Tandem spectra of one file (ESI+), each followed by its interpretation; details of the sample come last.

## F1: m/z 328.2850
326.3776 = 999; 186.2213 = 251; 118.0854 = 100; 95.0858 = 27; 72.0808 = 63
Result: C19H38NO3+; most likely C19H37NO3 as [M+H]+. No structure assigned. Much of the strong signal is not assigned to this ion. Eluted at 7.9 min.

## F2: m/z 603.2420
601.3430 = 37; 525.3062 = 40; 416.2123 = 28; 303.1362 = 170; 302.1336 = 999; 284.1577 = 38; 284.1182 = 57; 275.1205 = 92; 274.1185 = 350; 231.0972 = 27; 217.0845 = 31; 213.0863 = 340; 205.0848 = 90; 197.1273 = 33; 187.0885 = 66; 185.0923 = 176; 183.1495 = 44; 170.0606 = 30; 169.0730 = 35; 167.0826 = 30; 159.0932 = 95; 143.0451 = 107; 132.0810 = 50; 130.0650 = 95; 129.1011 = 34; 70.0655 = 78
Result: Small ions: 130.0650 C9H8N+, 70.0655 C4H8N+. Formula: undetermined. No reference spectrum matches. Eluted at 3.4 min.

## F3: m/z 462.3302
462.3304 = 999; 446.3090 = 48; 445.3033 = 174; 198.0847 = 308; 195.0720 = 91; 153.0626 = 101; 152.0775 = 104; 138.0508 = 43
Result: Likely the lipid FA 18:1 amide of citrulline (C24H45N3O4, [M+Na]+). Eluted at 7.5 min.
Peak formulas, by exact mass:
- m/z 462.3304 C24H45N3NaO4+ (precursor)
- m/z 445.3033 C24H42N2NaO4+ (loss of NH3)
- m/z 198.0847 C6H13N3NaO3+
- m/z 153.0626 C5H10N2NaO2+

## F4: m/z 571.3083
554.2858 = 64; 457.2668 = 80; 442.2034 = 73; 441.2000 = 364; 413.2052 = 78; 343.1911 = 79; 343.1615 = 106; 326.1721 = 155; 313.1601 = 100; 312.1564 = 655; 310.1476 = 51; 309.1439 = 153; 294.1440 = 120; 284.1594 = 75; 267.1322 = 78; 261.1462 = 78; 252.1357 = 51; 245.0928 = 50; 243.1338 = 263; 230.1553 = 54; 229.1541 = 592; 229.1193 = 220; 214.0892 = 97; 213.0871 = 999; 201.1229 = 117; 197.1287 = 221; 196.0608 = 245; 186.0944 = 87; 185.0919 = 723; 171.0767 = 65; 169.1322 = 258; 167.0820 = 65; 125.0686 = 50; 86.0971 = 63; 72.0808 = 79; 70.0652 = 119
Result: Small ions: 86.0971 C5H12N+, 72.0808 C4H10N+, 70.0652 C4H8N+. Formula: undetermined. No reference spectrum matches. Eluted at 3.6 min.

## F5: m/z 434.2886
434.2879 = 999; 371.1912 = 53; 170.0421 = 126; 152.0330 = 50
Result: C23H41NNaO5+; most likely C23H41NO5 as [M+Na]+. No structure assigned. Eluted at 7.8 min.
Peak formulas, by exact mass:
- m/z 434.2879 C23H41NNaO5+ (precursor)
- m/z 170.0421 C5H9NNaO4+
- m/z 152.0330 C7H6NO3+

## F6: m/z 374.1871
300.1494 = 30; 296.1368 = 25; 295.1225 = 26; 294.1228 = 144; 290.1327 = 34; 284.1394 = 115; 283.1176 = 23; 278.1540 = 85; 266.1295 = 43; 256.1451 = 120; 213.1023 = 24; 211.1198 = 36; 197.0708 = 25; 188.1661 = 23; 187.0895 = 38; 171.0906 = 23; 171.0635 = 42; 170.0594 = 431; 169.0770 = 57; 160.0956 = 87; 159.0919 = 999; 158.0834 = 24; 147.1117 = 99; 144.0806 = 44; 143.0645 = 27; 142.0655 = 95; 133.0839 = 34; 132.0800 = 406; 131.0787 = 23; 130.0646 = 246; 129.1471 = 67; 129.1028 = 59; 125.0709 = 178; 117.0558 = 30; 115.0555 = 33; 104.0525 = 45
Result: Small ions: 147.1117 C6H15N2O2+, 142.0655 C10H8N+, 132.0800 C9H10N+, 130.0646 C9H8N+, 129.1028 C6H13N2O+, 125.0709 C6H9N2O+. Formula: undetermined. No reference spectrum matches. Eluted at 4.1 min.

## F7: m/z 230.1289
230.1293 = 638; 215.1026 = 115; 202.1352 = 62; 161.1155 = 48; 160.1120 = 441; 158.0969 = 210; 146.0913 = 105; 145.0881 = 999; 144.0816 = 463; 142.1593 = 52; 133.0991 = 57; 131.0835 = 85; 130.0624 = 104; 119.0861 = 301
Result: Small ions: 160.1120 C11H14N+, 158.0969 C11H12N+, 142.1593 C9H20N+, 119.0861 C9H11+. Formula: undetermined. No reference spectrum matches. Eluted at 4.3 min.

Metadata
Source given for the study: food metagenome
MS platform: maXis
Preparation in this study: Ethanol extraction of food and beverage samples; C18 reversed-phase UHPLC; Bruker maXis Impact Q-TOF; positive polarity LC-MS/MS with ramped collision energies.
Material: food and beverage
Extract: ethanol
Method: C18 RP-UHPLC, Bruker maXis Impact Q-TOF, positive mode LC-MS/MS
Project: Global Foodomics dataset 3500
Tags: food
